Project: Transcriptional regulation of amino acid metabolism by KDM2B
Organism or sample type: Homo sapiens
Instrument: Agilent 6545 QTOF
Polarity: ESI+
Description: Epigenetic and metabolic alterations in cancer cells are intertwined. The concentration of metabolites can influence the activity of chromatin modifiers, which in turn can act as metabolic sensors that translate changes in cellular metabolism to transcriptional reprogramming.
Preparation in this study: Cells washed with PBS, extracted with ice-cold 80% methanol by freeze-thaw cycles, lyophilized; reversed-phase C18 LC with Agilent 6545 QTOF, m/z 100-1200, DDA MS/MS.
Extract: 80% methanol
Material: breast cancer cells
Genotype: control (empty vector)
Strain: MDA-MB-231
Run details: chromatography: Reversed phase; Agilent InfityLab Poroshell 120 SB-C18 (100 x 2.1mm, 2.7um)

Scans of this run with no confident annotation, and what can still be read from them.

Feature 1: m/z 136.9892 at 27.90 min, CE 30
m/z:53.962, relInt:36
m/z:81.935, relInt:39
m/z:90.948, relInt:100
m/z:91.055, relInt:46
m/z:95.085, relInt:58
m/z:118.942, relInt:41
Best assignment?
Reads as inorganic or metal-containing ion. A better scan would help confirm this.

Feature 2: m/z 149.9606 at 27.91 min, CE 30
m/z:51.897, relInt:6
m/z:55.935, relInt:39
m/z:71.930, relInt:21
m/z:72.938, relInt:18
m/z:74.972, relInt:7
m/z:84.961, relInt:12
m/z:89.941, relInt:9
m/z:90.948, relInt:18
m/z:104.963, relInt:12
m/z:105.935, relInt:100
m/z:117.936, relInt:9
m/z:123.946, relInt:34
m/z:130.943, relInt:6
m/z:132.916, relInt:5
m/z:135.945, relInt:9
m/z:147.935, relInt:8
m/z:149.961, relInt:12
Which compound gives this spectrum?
Reads as inorganic or metal-containing ion.

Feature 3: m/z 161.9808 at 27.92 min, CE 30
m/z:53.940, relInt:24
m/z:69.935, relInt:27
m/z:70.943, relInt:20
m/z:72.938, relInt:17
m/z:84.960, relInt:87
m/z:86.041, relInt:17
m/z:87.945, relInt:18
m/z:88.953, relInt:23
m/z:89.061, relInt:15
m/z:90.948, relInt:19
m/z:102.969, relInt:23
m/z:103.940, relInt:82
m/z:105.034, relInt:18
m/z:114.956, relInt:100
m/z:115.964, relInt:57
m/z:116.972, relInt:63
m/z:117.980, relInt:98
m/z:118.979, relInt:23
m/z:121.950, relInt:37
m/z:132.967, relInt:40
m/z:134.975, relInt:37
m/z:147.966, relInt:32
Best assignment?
Reads as inorganic or metal-containing ion.
